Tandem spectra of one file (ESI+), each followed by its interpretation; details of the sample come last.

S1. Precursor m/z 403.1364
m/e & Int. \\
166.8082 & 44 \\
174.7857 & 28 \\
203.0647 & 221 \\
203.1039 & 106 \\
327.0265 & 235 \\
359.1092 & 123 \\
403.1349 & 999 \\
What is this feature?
Ion formula probably C19H24NaO8+. This scan alone may not settle the call. Retention 239 s.

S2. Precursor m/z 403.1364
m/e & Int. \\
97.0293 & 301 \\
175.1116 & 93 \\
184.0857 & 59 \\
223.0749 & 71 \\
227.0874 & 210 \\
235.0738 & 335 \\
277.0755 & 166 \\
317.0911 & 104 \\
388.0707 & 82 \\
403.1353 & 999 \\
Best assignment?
Ion formula probably C19H24NaO8+. This scan alone may not settle the call. Retention 225 s.

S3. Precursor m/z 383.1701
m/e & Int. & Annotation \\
55.0534 & 106 & C4H7+ \\
69.0701 & 187 & C5H9+ \\
79.0543 & 234 & C6H7+ \\
81.0702 & 130 & C6H9+ \\
83.0491 & 103 & C5H7O+ \\
97.0641 & 170 & C6H9O+ \\
105.0695 & 328 & C8H9+ \\
109.0630 & 178 &  \\
111.0438 & 200 & C6H7O2+ \\
114.0908 & 999 &  \\
121.0647 & 255 & C8H9O+ \\
123.0811 & 166 & C8H11O+ \\
125.0596 & 196 & C7H9O2+ \\
129.0685 & 88 &  \\
131.0848 & 183 & C10H11+ \\
133.1004 & 134 & C10H13+ \\
135.0424 & 149 &  \\
145.1011 & 283 & C11H13+ \\
149.0602 & 115 & C9H9O2+ \\
149.0972 & 95 &  \\
151.0718 & 99 &  \\
153.0898 & 98 &  \\
161.0956 & 88 & C11H13O+ \\
173.1326 & 94 & C13H17+ \\
185.0609 & 123 &  \\
187.1117 & 250 & C13H15O+ (C6H12O7 lost) \\
201.1232 & 93 &  \\
215.1080 & 129 &  \\
Best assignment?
Ion C19H27O8+, likely [M+H]+ of C19H26O8; structure open. (p = 0.82). Retention 249 s.
Ranked candidates for C19H26O8 [M+H]+: CC(=O)OCC12CCC3(C)OC3C1OC1C(O)C(OC(C)=O)C2(C)C12CO2 18%; 7,8-Dihydroxy calonectrin, CC(=O)OCC12C(C=C(C)C(O)C1O)OC1C(OC(C)=O)CC2(C)C12CO2 12%; CC(=O)OCC12CCC(CO)=CC1OC1C(O)C(OC(C)=O)C2(C)C12CO2 (in silico) 3%; something else 67%

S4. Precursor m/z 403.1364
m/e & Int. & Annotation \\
56.9814 & 33 &  \\
70.0367 & 100 &  \\
97.0629 & 147 & C4H10NaO+ \\
129.0696 & 263 & C10H9+ \\
149.1314 & 344 & C11H17+ \\
186.0970 & 161 &  \\
254.9567 & 44 &  \\
403.1364 & 999 & C19H24NaO8+ precursor \\
Annotation?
Ion C19H24NaO8+, likely [M+Na]+ of C19H24O8; structure open. Another ion of the same compound would help confirm this. (p = 0.89). Retention 222 s.

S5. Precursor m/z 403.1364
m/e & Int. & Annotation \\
59.0478 & 122 &  \\
167.1033 & 186 & C8H16NaO2+ \\
241.1593 & 32 & C17H21O+ (C2H3NaO7 lost) \\
323.1234 & 43 &  \\
359.1096 & 107 & C17H20NaO7+ (C2H4O lost) \\
359.1750 & 6 &  \\
403.1358 & 999 & C19H24NaO8+ precursor \\
Best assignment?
Ion formula probably C19H24NaO8+. (p = 0.85). Retention 243 s.

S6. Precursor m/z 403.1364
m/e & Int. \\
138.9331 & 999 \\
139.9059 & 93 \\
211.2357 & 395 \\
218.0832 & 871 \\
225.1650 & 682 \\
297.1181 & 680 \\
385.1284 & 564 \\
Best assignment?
Ion formula probably C19H24NaO8+. This scan alone may not settle the call. Some main peaks are unassigned, so the spectrum may be mixed. Retention 247 s.

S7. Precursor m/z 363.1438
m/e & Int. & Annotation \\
55.0179 & 464 & C3H3O+ \\
69.0330 & 524 & C4H5O+ \\
79.0543 & 845 & C6H7+ \\
83.0127 & 545 & C4H3O2+ \\
83.0494 & 690 & C5H7O+ \\
93.0701 & 751 & C7H9+ \\
95.0488 & 475 & C6H7O+ \\
97.0649 & 559 & C6H9O+ \\
105.0697 & 501 & C8H9+ \\
107.0845 & 382 & C8H11+ \\
117.0705 & 818 & C9H9+ \\
119.0841 & 480 &  \\
121.0650 & 656 & C8H9O+ \\
121.1010 & 406 & C9H13+ \\
128.0622 & 491 & C10H8+• \\
131.0854 & 491 & C10H11+ \\
143.0840 & 557 &  \\
145.0636 & 559 &  \\
157.1013 & 375 & C12H13+ \\
161.0943 & 540 &  \\
165.0688 & 446 & C13H9+ (C6H14O7 lost) \\
167.0855 & 602 & C13H11+ (C6H12O7 lost) \\
179.0862 & 411 & C14H11+ (C5H12O7 lost) \\
185.0959 & 776 & C13H13O+ (C6H10O6 lost) \\
191.0705 & 443 & C11H11O3+ (C8H12O4 lost) \\
197.0963 & 549 & C14H13O+ (C5H10O6 lost) \\
211.1107 & 402 & C15H15O+ (C4H8O6 lost) \\
213.0913 & 999 & C14H13O2+ (C5H10O5 lost) \\
Annotation?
Tentatively Deacetylorientalide, C=C(C)C(=O)OC1C(O)C(C=O)=CCCC(CO)=CC2OC(=O)C(=C)C21 (C19H22O7, [M+H]+). (p = 0.50). Retention 227 s.
Ranked candidates for C19H22O7 [M+H]+: Deacetylorientalide, C=C(C)C(=O)OC1C(O)C(C=O)=CCCC(CO)=CC2OC(=O)C(=C)C21 50%; CC1CC(C)C(=O)C2OC2C2C(O)C3OC4=C(C(=O)OC42CC3C)C1=O 14%; CC(CO)C1OC(=O)C=C2C3(C)CC4OC4C4(C)C(=O)OC(C34)C3OC213 6%; something else 30%

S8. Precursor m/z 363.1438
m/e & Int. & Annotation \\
55.0540 & 802 & C4H7+ \\
69.0693 & 463 & C5H9+ \\
79.0546 & 747 & C6H7+ \\
91.0540 & 526 & C7H7+ \\
93.0700 & 433 & C7H9+ \\
117.0698 & 999 & C9H9+ \\
119.0863 & 679 & C9H11+ \\
123.0459 & 892 &  \\
131.0864 & 678 &  \\
133.0638 & 839 & C9H9O+ \\
141.0690 & 693 & C11H9+ \\
143.0859 & 849 & C11H11+ \\
153.0537 & 488 & C8H9O3+ \\
155.0844 & 542 & C12H11+ \\
159.0806 & 482 & C11H11O+ \\
163.0753 & 413 & C10H11O2+ \\
167.0849 & 718 & C13H11+ (C6H12O7 lost) \\
169.0998 & 447 &  \\
171.0799 & 430 & C12H11O+ (C7H12O6 lost) \\
173.0600 & 483 & C11H9O2+ (C8H14O5 lost) \\
177.0918 & 467 & C11H13O2+ (C8H10O5 lost) \\
178.0774 & 409 & C14H10+• \\
192.0938 & 444 & C15H12+• \\
194.1077 & 578 &  \\
211.1097 & 532 &  \\
213.0891 & 499 &  \\
225.1274 & 407 & C16H17O+ (C3H6O6 lost) \\
235.1089 & 447 &  \\
What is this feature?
Ion C19H23O7+, likely [M+H]+ of C19H22O7; structure open. (p = 0.84). Retention 236 s.
Ranked candidates for C19H22O7 [M+H]+: Deacetylorientalide, C=C(C)C(=O)OC1C(O)C(C=O)=CCCC(CO)=CC2OC(=O)C(=C)C21 14%; C=C(C)C(=O)OC1C(O)C(C=O)=CCCC2(C)OC2C2OC(=O)C(=C)C12 4%; something else 82%

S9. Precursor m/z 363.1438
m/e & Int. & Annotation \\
68.9980 & 361 & C3HO2+ \\
69.0346 & 459 &  \\
80.0608 & 235 &  \\
93.0706 & 250 & C7H9+ \\
95.0486 & 609 & C6H7O+ \\
105.0700 & 999 & C8H9+ \\
116.0602 & 363 &  \\
119.0846 & 358 & C9H11+ \\
123.0800 & 339 & C8H11O+ \\
128.0604 & 382 &  \\
129.0716 & 435 &  \\
139.0787 & 213 &  \\
145.1018 & 488 & C11H13+ \\
147.0799 & 589 & C10H11O+ \\
149.0933 & 283 &  \\
151.0545 & 360 & C12H7+ \\
158.0749 & 246 &  \\
161.0958 & 307 & C11H13O+ \\
163.0382 & 275 & C9H7O3+ \\
168.0935 & 233 & C13H12+• \\
173.0969 & 432 &  \\
175.0755 & 244 & C11H11O2+ (C8H12O5 lost) \\
177.0909 & 241 & C11H13O2+ (C8H10O5 lost) \\
185.0608 & 458 &  \\
192.0932 & 311 & C15H12+• \\
203.1091 & 401 &  \\
203.1439 & 226 &  \\
240.0771 & 217 & C15H12O3+• \\
What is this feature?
Ion C19H23O7+, likely [M+H]+ of C19H22O7; structure open. (p = 0.75). Retention 245 s.

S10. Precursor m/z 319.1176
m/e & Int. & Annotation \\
77.0381 & 539 & C6H5+ \\
81.0694 & 360 & C6H9+ \\
84.9586 & 303 &  \\
91.0536 & 599 & C7H7+ \\
93.0685 & 208 &  \\
97.0645 & 402 & C6H9O+ \\
103.0539 & 305 & C8H7+ \\
105.0699 & 547 & C8H9+ \\
115.0532 & 453 & C9H7+ \\
117.0696 & 586 & C9H9+ \\
119.0498 & 256 & C8H7O+ \\
131.0512 & 223 &  \\
143.0504 & 354 &  \\
149.0590 & 260 & C9H9O2+ (C8H10O4 lost) \\
153.0700 & 258 & C12H9+ (C5H10O6 lost) \\
159.0441 & 357 & C10H7O2+ (C7H12O4 lost) \\
165.0692 & 445 & C13H9+ (C4H10O6 lost) \\
166.0757 & 375 &  \\
168.0918 & 279 &  \\
171.0429 & 999 & C11H7O2+ (C6H12O4 lost) \\
183.0810 & 219 & C13H11O+ (C4H8O5 lost) \\
184.0894 & 313 &  \\
194.0714 & 276 &  \\
198.0641 & 200 &  \\
199.0385 & 199 & C12H7O3+ (C5H12O3 lost) \\
209.0966 & 587 & C15H13O+ (C2H6O5 lost) \\
237.0905 & 219 & C16H13O2+ (CH6O4 lost) \\
255.1015 & 218 & C16H15O3+ (CH2O2 + H2O lost) \\
Identity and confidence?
Ion C17H19O6+, likely [M+H]+ of C17H18O6; structure open. (p = 0.79). Retention 225 s.

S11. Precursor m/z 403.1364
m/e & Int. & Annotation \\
117.0687 & 827 & C9H9+ \\
154.9233 & 153 &  \\
227.1092 & 378 &  \\
403.1375 & 999 & C19H24NaO8+ precursor \\
Identity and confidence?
Ion C19H24NaO8+, likely [M+Na]+ of C19H24O8; structure open. Another ion of the same compound would help confirm this. (p = 0.89). Retention 229 s.

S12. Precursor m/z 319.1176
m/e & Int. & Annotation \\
67.0536 & 293 & C5H7+ \\
77.0385 & 401 & C6H5+ \\
79.0540 & 564 & C6H7+ \\
81.0708 & 365 &  \\
95.0487 & 278 & C6H7O+ \\
97.0638 & 205 & C6H9O+ \\
103.0541 & 648 & C8H7+ \\
105.0697 & 600 & C8H9+ \\
107.0504 & 240 &  \\
109.0647 & 301 & C7H9O+ \\
115.0533 & 959 & C9H7+ \\
117.0696 & 787 & C9H9+ \\
121.0645 & 366 & C8H9O+ (C9H10O5 lost) \\
127.0531 & 534 & C10H7+ (C7H12O6 lost) \\
129.0695 & 735 & C10H9+ (C7H10O6 lost) \\
131.0484 & 546 & C9H7O+ (C8H12O5 lost) \\
132.0570 & 275 & C9H8O+• \\
133.0645 & 331 & C9H9O+ (C8H10O5 lost) \\
142.0786 & 294 &  \\
143.0494 & 213 & C10H7O+ (C7H12O5 lost) \\
149.0599 & 260 & C9H9O2+ (C8H10O4 lost) \\
166.0771 & 358 & C13H10+• \\
168.0934 & 197 & C13H12+• \\
171.0433 & 999 & C11H7O2+ (C6H12O4 lost) \\
171.0817 & 203 &  \\
172.0882 & 199 & C12H12O+• \\
195.0801 & 203 & C14H11O+ (C3H8O5 lost) \\
212.0841 & 249 &  \\
Which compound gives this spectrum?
Ion C17H19O6+, likely [M+H]+ of C17H18O6; structure open. (p = 0.74). Retention 234 s.

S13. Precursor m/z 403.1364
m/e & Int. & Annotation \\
153.0179 & 132 & C7H5O4+ \\
204.0806 & 45 &  \\
210.0112 & 337 &  \\
234.0664 & 487 & C16H10O2+• \\
360.2419 & 22 &  \\
403.1348 & 999 & C19H24NaO8+ precursor \\
What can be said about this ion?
Ion formula probably C19H24NaO8+. This scan alone may not settle the call. (p = 0.83). Retention 244 s.

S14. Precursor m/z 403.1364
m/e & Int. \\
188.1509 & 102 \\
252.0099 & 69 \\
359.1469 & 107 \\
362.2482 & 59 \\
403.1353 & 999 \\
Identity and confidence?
Ion formula C19H24NaO8+; adduct and structure open. Retention 228 s.

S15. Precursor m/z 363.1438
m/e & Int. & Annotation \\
53.0375 & 326 &  \\
55.0547 & 328 & C4H7+ \\
67.0525 & 519 &  \\
83.0488 & 330 & C5H7O+ \\
91.0532 & 496 & C7H7+ \\
95.0483 & 582 & C6H7O+ \\
97.0645 & 476 & C6H9O+ \\
105.0701 & 938 & C8H9+ \\
109.0638 & 708 & C7H9O+ \\
114.0903 & 914 &  \\
117.0691 & 327 & C9H9+ \\
121.0655 & 999 & C8H9O+ \\
128.0611 & 332 & C10H8+• \\
131.0846 & 430 & C10H11+ \\
135.0431 & 563 & C8H7O2+ \\
137.0585 & 328 &  \\
141.0529 & 329 &  \\
143.0845 & 360 & C11H11+ \\
147.0786 & 667 &  \\
149.0937 & 615 &  \\
155.0845 & 426 & C12H11+ \\
159.0804 & 764 & C11H11O+ \\
165.0704 & 423 & C13H9+ (C6H14O7 lost) \\
165.0875 & 556 &  \\
175.0762 & 987 &  \\
177.0899 & 524 & C11H13O2+ (C8H10O5 lost) \\
179.0874 & 362 &  \\
211.0753 & 329 & C14H11O2+ (C5H12O5 lost) \\
Which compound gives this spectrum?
Ion C19H23O7+, likely [M+H]+ of C19H22O7; structure open. This scan alone may not settle the call. (p = 0.88). Retention 241 s.

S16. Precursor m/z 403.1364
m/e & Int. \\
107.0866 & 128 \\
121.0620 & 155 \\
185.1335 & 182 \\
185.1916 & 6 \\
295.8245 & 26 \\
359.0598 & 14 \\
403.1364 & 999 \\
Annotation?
Ion formula probably C19H24NaO8+. This scan alone may not settle the call. Retention 240 s.

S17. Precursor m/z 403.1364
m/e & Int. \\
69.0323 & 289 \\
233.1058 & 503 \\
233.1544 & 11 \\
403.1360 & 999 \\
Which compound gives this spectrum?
Ion formula probably C19H24NaO8+. This scan alone may not settle the call. Retention 226 s.

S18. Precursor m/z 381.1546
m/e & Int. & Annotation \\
69.0331 & 755 & C4H5O+ \\
79.0541 & 607 & C6H7+ \\
83.0127 & 562 & C4H3O2+ \\
91.0532 & 408 & C7H7+ \\
93.0687 & 547 &  \\
95.0496 & 999 & C6H7O+ \\
97.0652 & 615 & C6H9O+ \\
105.0698 & 402 & C8H9+ \\
109.0652 & 412 & C7H9O+ \\
119.0850 & 369 & C9H11+ \\
121.0655 & 372 & C8H9O+ \\
123.0436 & 378 & C7H7O2+ \\
131.0856 & 946 & C10H11+ \\
135.1167 & 656 & C10H15+ \\
137.0592 & 724 & C8H9O2+ \\
141.0686 & 513 &  \\
145.1006 & 384 & C11H13+ \\
147.0801 & 597 & C10H11O+ \\
149.0608 & 425 &  \\
155.0843 & 402 &  \\
157.1008 & 410 & C12H13+ \\
173.0593 & 380 & C11H9O2+ \\
185.0963 & 789 & C13H13O+ (C6H12O7 lost) \\
185.1318 & 470 & C14H17+ (C5H8O8 lost) \\
189.0914 & 381 & C12H13O2+ (C7H12O6 lost) \\
192.0934 & 388 & C15H12+• \\
193.0861 & 432 & C11H13O3+ (C8H12O5 lost) \\
215.1046 & 365 &  \\
What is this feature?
[M+H]+ of C19H24O8; probably Pretoxin, C=C(C)C1C2OC(=O)C1C1(O)C3OC3C3(CC(C(C)O)C(=O)O3)C1(C)C2O or a near isomer. (p = 0.82). Retention 252 s.
Ranked candidates for C19H24O8 [M+H]+: Pretoxin, C=C(C)C1C2OC(=O)C1C1(O)C3OC3C3(CC(C(C)O)C(=O)O3)C1(C)C2O 50%; something else 50%

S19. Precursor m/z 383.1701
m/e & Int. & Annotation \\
67.0535 & 265 & C5H7+ \\
69.0703 & 520 & C5H9+ \\
77.0385 & 293 & C6H5+ \\
81.0684 & 225 &  \\
83.0494 & 311 & C5H7O+ \\
91.0535 & 293 & C7H7+ \\
95.0494 & 479 & C6H7O+ \\
97.0643 & 472 & C6H9O+ \\
105.0701 & 371 & C8H9+ \\
109.0643 & 305 & C7H9O+ \\
114.0919 & 999 &  \\
123.0818 & 303 &  \\
127.0745 & 244 & C7H11O2+ \\
129.0684 & 239 &  \\
133.0996 & 225 &  \\
137.0573 & 300 &  \\
144.0940 & 288 & C11H12+• \\
147.1177 & 233 &  \\
157.1008 & 218 & C12H13+ \\
163.0766 & 357 &  \\
175.0750 & 254 & C11H11O2+ \\
187.1083 & 249 &  \\
191.0697 & 231 & C11H11O3+ (C8H16O5 lost) \\
195.0813 & 255 &  \\
197.0977 & 217 &  \\
205.1215 & 438 & C13H17O2+ (C6H10O6 lost) \\
229.1199 & 286 &  \\
233.1167 & 253 & C14H17O3+ (C5H10O5 lost) \\
Identity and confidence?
Ion formula probably C19H27O8+. (p = 0.62). Retention 247 s.

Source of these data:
Organism: Austrobuxus carunculatus
Preparation in this study: Fruit extracted with ethyl acetate; Agilent 6540 Q-TOF LC-MS/MS, DDA, positive ionisation.
Extract: ethyl acetate
Material: fruit
Method: Agilent 6540 Q-TOF, DDA, positive mode
Dataset: Austrobuxus carunculatus submission
MassIVE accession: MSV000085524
